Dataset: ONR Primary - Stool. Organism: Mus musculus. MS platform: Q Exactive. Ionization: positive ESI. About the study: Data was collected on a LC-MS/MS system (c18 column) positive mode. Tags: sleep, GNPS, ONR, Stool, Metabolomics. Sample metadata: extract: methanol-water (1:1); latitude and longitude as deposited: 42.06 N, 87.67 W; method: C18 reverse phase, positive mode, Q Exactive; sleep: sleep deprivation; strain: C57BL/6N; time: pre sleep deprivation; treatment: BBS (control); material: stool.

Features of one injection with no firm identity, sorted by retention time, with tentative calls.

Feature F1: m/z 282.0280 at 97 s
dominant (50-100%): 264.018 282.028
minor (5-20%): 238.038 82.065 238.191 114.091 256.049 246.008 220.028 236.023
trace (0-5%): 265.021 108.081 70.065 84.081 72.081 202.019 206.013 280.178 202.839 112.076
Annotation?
Precursor loses H2O to 264.018, CO2 to 238.038. By mass alone: 114.091 C6H12NO+, 82.065 C5H8N+. Ranked ion formulas (unconfirmed): C10H14Cl2NO4+ (score 0.14, explains 73%); C8H12NO8S+ (score 0.12, explains 67%); C10H14KNO4P+ (score 0.09, explains 75%). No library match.

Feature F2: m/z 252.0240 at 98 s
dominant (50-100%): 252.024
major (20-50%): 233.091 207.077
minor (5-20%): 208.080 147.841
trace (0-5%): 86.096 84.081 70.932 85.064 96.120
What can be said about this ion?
No confident formula. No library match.

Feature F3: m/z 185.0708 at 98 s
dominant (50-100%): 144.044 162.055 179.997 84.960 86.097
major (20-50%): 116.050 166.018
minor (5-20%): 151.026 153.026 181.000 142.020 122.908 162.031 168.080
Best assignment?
Best ion formula, uncertain: C11H9N2O+. Another ion of the same compound would help confirm this. Much of the strong signal is not assigned to this ion.

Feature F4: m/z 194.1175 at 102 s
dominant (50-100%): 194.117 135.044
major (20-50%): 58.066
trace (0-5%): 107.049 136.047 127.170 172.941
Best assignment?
Likely formula C11H16NO2 ([M]+, ion C11H16NO2+). Confidence 0.88.
Structure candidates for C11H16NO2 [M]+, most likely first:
  0.50 (4-carboxyphenyl)methyl-trimethylazanium, C[N+](C)(C)Cc1ccc(C(=O)O)cc1
  0.06 (3-carboxyphenyl)methyl-trimethylazanium, C[N+](C)(C)Cc1cccc(C(=O)O)c1
  0.44 not listed
Peak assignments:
  58.066 = C3H8N+ (loss of C8H8O2)
  135.044 = C8H7O2+ (loss of C3H9N)
  194.117 = C11H16NO2+ (precursor)

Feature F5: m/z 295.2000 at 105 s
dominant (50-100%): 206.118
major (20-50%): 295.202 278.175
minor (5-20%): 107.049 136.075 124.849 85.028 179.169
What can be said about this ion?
Best ion formula, uncertain: C16H27N2O3+. A better scan would help confirm this. Confidence 0.57.
Peak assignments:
  85.028 = C4H5O2+
  107.049 = C7H7O+ (loss of C9H20N2O2)
  136.075 = C8H10NO+ (loss of C8H17NO2)
  206.118 = C12H16NO2+ (loss of C4H11NO)
  278.175 = C16H24NO3+ (loss of NH3)
  295.202 = C16H27N2O3+ (precursor)

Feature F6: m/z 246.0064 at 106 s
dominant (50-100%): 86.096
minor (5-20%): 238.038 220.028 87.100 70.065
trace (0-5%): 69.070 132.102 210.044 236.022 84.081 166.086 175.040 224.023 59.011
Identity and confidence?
No confident formula. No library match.

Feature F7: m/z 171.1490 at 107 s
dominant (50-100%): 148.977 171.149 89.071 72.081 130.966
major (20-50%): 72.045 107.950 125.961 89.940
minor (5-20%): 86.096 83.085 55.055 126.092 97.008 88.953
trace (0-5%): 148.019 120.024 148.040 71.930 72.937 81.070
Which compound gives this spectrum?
Best ion formula, uncertain: C9H19N2O+.

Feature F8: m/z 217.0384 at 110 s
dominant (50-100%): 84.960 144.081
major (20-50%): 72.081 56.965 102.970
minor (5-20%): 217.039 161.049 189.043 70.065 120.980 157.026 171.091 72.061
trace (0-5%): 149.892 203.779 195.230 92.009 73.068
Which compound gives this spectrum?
By mass alone: 70.065 C4H8N+. No confident formula. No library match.

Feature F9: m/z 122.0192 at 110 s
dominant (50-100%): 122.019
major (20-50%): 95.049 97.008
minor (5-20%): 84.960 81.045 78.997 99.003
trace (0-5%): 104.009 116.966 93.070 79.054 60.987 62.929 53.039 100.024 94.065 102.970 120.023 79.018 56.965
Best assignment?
Precursor loses H2O to 104.009. No confident formula. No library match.

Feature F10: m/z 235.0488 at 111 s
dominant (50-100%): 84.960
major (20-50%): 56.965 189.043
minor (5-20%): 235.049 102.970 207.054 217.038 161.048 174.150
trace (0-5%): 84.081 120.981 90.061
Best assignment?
Likely calcium adduct ion: CaC7H15O6+. Confidence 0.77.

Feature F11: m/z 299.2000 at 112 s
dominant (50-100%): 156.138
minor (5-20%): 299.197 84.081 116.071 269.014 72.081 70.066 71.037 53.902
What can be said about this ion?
By mass alone: 84.081 C5H10N+, 72.081 C4H10N+, 70.066 C4H8N+. No confident formula. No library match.

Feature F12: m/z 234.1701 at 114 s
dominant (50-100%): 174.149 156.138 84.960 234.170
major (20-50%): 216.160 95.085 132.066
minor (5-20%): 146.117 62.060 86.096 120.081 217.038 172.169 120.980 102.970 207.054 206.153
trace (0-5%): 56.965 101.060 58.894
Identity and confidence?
Likely formula C11H23NO4 ([M+H]+, ion C11H24NO4+). Confidence 0.75.
Peak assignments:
  62.060 = C2H8NO+ (loss of C9H16O3)
  86.096 = C5H12N+ (loss of C6H12O4)
  95.085 = C7H11+ (loss of C4H13NO4)
  101.060 = C5H9O2+ (loss of C6H15NO2)
  120.081 = C8H10N+ (loss of C3H14O4)
  132.066 = C5H10NO3+ (loss of C6H14O)
  146.117 = C7H16NO2+ (loss of C4H8O2)
  156.138 = C9H18NO+ (loss of C2H6O3)
  172.169 = C10H22NO+ (loss of CH2O3)
  174.149 = C9H20NO2+ (loss of C2H4O2)
  216.160 = C11H22NO3+ (loss of H2O)
  234.170 = C11H24NO4+ (precursor)

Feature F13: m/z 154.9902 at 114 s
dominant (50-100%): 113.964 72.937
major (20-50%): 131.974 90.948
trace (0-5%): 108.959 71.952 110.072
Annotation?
Likely inorganic or metal-containing ion. Confidence 0.80.

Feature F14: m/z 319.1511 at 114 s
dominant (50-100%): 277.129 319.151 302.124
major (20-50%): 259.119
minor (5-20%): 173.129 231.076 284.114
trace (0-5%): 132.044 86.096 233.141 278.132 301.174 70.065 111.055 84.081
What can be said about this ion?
Best ion formula, uncertain: C14H19N6O3+. Confidence 0.77.
Peak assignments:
  231.076 = C12H11N2O3+ (loss of C2H8N4)
  259.119 = C13H15N4O2+ (loss of CH4N2O)
  277.129 = C13H17N4O3+ (loss of CH2N2)
  284.114 = C14H14N5O2+ (loss of H2O + NH3)
  302.124 = C14H16N5O3+ (loss of NH3)
  319.151 = C14H19N6O3+ (precursor)

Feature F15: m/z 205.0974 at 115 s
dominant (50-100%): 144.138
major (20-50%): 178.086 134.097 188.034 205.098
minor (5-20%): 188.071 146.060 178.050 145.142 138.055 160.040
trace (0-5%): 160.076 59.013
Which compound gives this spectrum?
Precursor loses NH3 to 188.071, HCN to 178.086. By mass alone: 138.055 C7H8NO2+, 134.097 C9H12N+. No confident formula. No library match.
